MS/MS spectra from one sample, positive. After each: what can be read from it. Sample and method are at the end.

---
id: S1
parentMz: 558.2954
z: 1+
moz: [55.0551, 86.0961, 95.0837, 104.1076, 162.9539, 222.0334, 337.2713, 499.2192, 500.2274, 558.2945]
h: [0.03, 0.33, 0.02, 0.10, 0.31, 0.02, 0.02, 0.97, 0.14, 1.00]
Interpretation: Likely the lipid LPC 18:2 (C26H50NO7P, [M+K]+). Confidence 0.77. Eluted at 9.5 min.

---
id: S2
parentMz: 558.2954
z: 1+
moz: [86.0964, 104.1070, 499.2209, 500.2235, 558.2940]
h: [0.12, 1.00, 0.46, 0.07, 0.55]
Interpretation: Losses from the precursor: C3H9N to 499.2209. Tentatively the lipid LPC 18:2 (C26H50NO7P, [M+K]+). Confidence 0.58. Eluted at 10.0 min.

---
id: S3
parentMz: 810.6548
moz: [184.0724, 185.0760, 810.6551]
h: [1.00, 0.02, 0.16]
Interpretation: Likely the lipid SM 42:4;O2 (C47H89N2O6P, [M+H]+). The selected precursor is its M+1 isotope peak. Confidence 0.77. Eluted at 8.2 min.

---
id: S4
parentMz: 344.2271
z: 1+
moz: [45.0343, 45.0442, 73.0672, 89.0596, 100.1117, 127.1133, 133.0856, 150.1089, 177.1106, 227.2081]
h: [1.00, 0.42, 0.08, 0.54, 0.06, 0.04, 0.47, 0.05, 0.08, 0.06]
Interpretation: Fragments with one fitting formula: 100.1117 C6H14N+, 89.0596 C4H9O2+, 45.0343 C2H5O+. No formula scored well. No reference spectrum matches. Eluted at 11.1 min.

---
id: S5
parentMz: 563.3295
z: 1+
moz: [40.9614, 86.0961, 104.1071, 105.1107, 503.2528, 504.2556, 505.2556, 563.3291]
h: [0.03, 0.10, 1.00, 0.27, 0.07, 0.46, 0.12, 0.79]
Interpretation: Losses from the precursor: C3H9N to 504.2556. Tentatively the lipid LPC 18:0 (C26H54NO7P, [M+K]+). The selected precursor is its M+1 isotope peak. Confidence 0.51. Eluted at 9.9 min.

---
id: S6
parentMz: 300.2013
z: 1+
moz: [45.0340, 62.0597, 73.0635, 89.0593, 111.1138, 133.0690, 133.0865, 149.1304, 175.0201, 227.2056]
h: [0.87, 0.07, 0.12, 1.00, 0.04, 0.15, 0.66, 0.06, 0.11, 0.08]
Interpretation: [M+NH4]+ of C12H26O7, probably Hexaethylene glycol, OCCOCCOCCOCCOCCOCCO. Confidence 0.88. Eluted at 11.0 min.
Chance of each structure for C12H26O7 [M+NH4]+: Hexaethylene glycol, OCCOCCOCCOCCOCCOCCO 0.88; something else 0.12

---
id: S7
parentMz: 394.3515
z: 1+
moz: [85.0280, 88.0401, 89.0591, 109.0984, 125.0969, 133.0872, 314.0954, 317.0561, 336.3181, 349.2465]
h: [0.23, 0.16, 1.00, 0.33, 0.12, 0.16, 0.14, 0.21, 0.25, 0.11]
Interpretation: Best ion formula, uncertain: C21H48NO5+. This spectrum alone may not be enough to confirm it. Confidence 0.64. Eluted at 11.1 min.

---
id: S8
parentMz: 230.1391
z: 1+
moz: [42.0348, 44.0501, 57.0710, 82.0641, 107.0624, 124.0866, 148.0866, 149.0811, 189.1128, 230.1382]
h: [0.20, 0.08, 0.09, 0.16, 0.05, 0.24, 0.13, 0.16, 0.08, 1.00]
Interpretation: Best ion formula, uncertain: C12H16N5+. Confidence 0.67. Eluted at 10.8 min.

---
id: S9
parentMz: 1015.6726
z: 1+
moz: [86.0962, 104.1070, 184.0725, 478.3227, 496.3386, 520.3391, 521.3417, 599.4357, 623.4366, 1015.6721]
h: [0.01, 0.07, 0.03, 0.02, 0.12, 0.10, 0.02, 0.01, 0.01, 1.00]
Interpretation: Fragments with one fitting formula: 104.1070 C5H14NO+, 86.0962 C5H12N+. No formula scored well. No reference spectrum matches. Eluted at 10.3 min.

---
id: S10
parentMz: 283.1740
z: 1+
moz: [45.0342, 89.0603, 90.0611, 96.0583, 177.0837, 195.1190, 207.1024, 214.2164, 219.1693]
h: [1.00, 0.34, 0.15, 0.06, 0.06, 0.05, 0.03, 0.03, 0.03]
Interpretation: [M+H]+ of C12H26O7; best candidate, uncertain: Hexaethylene glycol, OCCOCCOCCOCCOCCOCCO. This spectrum alone may not be enough to confirm it. Confidence 0.63. Eluted at 11.4 min.
Chance of each structure for C12H26O7 [M+H]+: Hexaethylene glycol, OCCOCCOCCOCCOCCOCCO 0.63; something else 0.37

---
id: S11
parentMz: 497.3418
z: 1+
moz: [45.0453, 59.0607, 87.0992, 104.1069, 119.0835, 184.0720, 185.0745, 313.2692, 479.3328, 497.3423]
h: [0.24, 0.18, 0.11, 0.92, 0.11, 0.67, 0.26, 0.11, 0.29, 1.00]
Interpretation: Losses from the precursor: H2O to 479.3328. The ion is C24H51NO7P+. Class: Glycerophospholipids. The selected precursor is its M+1 isotope peak. Confidence 0.93. Eluted at 10.8 min.

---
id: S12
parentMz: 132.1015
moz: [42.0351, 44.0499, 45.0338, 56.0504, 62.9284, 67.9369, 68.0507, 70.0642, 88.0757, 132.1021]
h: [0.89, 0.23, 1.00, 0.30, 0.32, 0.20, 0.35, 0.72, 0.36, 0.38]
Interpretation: Best ion formula, uncertain: C6H14NO2+. This spectrum alone may not be enough to confirm it. Confidence 0.81. Eluted at 11.2 min.
Chance of each structure for C6H13NO2 [M+H]+: 4-(2-Hydroxyethyl)morpholine, OCCN1CCOCC1 0.42; something else 0.58

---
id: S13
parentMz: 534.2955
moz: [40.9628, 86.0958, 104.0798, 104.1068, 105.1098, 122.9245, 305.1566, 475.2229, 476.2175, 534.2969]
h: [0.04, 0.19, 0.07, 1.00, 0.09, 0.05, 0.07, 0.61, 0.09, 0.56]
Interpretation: Losses from the precursor: C3H9N to 475.2229. Likely the lipid LPC 16:0 (C24H50NO7P, [M+K]+). Confidence 0.80. Eluted at 10.6 min.

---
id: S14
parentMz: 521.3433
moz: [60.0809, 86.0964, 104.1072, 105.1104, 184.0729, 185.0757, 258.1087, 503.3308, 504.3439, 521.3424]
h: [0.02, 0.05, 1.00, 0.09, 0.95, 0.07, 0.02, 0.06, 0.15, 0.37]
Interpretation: Fragments with one fitting formula: 104.1072 C5H14NO+, 86.0964 C5H12N+. No formula scored well. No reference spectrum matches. Eluted at 10.1 min.

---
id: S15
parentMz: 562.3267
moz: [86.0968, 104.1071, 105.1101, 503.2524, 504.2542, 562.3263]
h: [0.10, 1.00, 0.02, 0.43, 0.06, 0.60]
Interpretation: Losses from the precursor: C3H9N to 503.2524. Tentatively the lipid LPC 18:0 (C26H54NO7P, [M+K]+). Confidence 0.56. Eluted at 9.9 min.

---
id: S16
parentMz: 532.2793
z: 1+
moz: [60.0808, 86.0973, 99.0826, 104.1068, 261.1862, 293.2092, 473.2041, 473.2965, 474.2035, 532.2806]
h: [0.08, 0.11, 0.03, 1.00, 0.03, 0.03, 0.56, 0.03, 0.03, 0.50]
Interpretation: Losses from the precursor: C3H9N to 473.2041. Fragments with one fitting formula: 104.1068 C5H14NO+, 86.0973 C5H12N+, 60.0808 C3H10N+. Ranked ion formulas (unconfirmed): C31H38N3O5+ (score 0.16, explains 71%). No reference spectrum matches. Eluted at 10.5 min.

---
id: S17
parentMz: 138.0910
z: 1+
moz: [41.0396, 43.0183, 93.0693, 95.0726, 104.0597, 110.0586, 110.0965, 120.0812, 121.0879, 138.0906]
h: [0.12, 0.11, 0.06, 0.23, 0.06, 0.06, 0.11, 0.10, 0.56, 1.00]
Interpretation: Losses from the precursor: H2O to 120.0812, CO to 110.0965, CH3NO to 93.0693. Main product ions: 120.0812 C8H10N+, 110.0965 C7H12N+, 43.0183 C2H3O+. Ion C8H12NO+, likely [M+H]+ of C8H11NO; structure open. Confidence 0.73. Eluted at 11.3 min.
Chance of each structure: 2,4,6-Trimethylpyridine 1-oxide, Cc1cc(C)[n+]([O-])c(C)c1 as [M+H]+ 0.25; 1-hydroxy-2,4,5-trimethylpyridin-1-ium, Cc1cc(C)[n+](O)cc1C as [M]+ 0.13; 1-hydroxy-2,3,6-trimethylpyridin-1-ium, Cc1ccc(C)[n+](O)c1C as [M]+ 0.09; 1-hydroxy-2,3,4-trimethylpyridin-1-ium, Cc1cc[n+](O)c(C)c1C as [M]+ 0.07; 2,3,5-trimethyl-1-oxidopyridin-1-ium, Cc1cc(C)c(C)[n+]([O-])c1 as [M+H]+ 0.04; something else 0.42

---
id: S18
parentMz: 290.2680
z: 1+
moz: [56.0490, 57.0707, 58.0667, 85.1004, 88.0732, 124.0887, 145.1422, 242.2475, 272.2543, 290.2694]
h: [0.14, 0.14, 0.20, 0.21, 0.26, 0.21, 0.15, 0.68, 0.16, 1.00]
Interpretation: Best ion formula, uncertain: C16H36NO3+. Confidence 0.83. Eluted at 11.5 min.

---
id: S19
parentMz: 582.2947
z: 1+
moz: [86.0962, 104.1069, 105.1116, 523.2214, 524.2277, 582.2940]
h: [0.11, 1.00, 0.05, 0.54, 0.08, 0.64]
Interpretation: Losses from the precursor: C3H9N to 523.2214. Fragments with one fitting formula: 104.1069 C5H14NO+, 86.0962 C5H12N+. No formula scored well. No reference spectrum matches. Eluted at 9.7 min.

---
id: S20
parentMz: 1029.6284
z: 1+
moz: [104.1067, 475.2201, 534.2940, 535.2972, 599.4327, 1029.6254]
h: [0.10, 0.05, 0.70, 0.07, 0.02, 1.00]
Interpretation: Best ion formula, uncertain: C48H100KN2O14P2+. This ion alone may not settle the call. Eluted at 10.3 min.

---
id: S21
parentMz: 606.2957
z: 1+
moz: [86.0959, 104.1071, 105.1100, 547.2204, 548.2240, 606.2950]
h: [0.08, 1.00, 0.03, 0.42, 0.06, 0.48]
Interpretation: Losses from the precursor: C3H9N to 547.2204. Fragments with one fitting formula: 104.1071 C5H14NO+, 86.0959 C5H12N+. No formula scored well. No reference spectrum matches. Eluted at 9.8 min.

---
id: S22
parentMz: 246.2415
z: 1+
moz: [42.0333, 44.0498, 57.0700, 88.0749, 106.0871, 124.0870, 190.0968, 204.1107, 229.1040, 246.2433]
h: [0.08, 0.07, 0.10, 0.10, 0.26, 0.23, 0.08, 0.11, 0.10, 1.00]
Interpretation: Fragments with one fitting formula: 88.0749 C4H10NO+, 57.0700 C4H9+, 44.0498 C2H6N+, 42.0333 C2H4N+. No formula scored well. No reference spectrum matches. Eluted at 11.1 min.

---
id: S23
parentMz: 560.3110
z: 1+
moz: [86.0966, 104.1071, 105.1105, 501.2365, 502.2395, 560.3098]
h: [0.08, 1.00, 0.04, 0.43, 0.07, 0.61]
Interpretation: Losses from the precursor: C3H9N to 501.2365. Likely the lipid LPC 18:1 (C26H52NO7P, [M+K]+). Confidence 0.89. Eluted at 9.9 min.

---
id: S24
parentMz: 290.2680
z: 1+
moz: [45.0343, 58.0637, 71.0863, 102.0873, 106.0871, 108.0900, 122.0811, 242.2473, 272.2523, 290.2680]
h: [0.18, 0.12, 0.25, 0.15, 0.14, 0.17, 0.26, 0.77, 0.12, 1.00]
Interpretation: Main product ions: 242.2473 C15H32NO+, 122.0811 C4H12NO3+, 106.0871 C4H12NO2+, 71.0863 C5H11+, 45.0343 C2H5O+. Best ion formula, uncertain: C16H36NO3+. Confidence 0.84. Eluted at 10.9 min.

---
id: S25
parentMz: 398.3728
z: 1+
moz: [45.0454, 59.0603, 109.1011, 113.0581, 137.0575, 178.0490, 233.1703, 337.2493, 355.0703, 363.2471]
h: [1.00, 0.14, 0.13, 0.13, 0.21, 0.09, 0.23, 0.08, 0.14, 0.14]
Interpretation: Fragments with one fitting formula: 109.1011 C8H13+, 59.0603 C2H7N2+. Ranked ion formulas (unconfirmed): C23H48N3O2+ (score 0.20, explains 49%). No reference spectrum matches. Eluted at 11.2 min.

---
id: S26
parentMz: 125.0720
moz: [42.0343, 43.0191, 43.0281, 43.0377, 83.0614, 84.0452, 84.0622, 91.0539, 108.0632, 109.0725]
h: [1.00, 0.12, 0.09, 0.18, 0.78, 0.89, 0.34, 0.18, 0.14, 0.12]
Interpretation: Losses from the precursor: C2H2O to 83.0614. Fragments with one fitting formula: 84.0452 C4H6NO+, 42.0343 C2H4N+. No formula scored well. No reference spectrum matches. Eluted at 10.9 min.

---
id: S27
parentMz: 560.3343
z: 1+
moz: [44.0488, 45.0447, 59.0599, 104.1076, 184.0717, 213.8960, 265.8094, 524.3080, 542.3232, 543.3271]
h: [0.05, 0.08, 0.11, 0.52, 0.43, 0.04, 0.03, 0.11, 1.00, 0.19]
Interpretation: Losses from the precursor: H2O to 542.3232. Likely the lipid LPC 20:4;O (C28H50NO8P, [M+H]+). Confidence 0.79. Eluted at 11.6 min.

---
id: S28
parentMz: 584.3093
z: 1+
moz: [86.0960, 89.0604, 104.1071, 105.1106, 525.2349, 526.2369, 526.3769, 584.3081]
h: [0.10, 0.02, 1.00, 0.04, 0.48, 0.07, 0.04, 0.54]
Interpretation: Losses from the precursor: C3H9N to 525.2349. Tentatively the lipid LPC 20:3 (C28H52NO7P, [M+K]+). This ion alone may not settle the call. Confidence 0.67. Eluted at 10.0 min.

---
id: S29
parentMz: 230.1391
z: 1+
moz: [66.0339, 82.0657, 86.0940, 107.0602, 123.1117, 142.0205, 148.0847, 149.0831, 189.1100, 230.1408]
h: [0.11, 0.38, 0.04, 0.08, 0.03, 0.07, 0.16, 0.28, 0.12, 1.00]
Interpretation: Best ion formula, uncertain: C12H16N5+. This spectrum alone may not be enough to confirm it. Eluted at 11.4 min.

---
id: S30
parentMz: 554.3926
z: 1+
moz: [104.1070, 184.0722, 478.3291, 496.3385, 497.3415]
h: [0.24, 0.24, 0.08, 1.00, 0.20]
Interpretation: Best ion formula, uncertain: C26H57N3O7P+. Confidence 0.72. Eluted at 10.4 min.

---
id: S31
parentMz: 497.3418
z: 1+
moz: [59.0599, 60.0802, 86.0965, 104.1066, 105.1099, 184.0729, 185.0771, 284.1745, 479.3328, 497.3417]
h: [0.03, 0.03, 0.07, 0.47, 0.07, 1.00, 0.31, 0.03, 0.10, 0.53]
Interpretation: Losses from the precursor: H2O to 479.3328. Fragments with one fitting formula: 104.1066 C5H14NO+, 86.0965 C5H12N+. No formula scored well. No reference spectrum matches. Eluted at 9.0 min.

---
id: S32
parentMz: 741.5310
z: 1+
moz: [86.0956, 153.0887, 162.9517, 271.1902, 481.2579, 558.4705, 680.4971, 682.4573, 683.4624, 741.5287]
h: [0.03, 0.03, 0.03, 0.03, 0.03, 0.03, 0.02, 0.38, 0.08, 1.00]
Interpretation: Losses from the precursor: C3H9N to 682.4573. Fragments with one fitting formula: 86.0956 C5H12N+. No formula scored well. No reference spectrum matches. Eluted at 9.0 min.

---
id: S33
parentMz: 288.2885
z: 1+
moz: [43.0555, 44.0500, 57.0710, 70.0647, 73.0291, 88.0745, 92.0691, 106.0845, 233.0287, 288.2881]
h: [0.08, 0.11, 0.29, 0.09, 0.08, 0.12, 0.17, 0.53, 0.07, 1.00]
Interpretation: The ion is C17H38NO2+. A better scan would help confirm this. Eluted at 11.6 min.

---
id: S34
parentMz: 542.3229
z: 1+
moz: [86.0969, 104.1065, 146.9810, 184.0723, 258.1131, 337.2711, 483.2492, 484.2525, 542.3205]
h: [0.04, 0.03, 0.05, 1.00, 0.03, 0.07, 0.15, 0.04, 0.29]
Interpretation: Losses from the precursor: C3H9N to 483.2492. Best ion formula, uncertain: C26H50NNaO7P+. Class: Glycerophospholipids. Confidence 0.87. Eluted at 9.3 min.

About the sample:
Organism or sample type: Homo sapiens
MS platform: 6545 Q-TOF LC/MS
Project: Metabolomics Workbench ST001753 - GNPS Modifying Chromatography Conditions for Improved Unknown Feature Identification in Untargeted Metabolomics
Keywords: GNPS
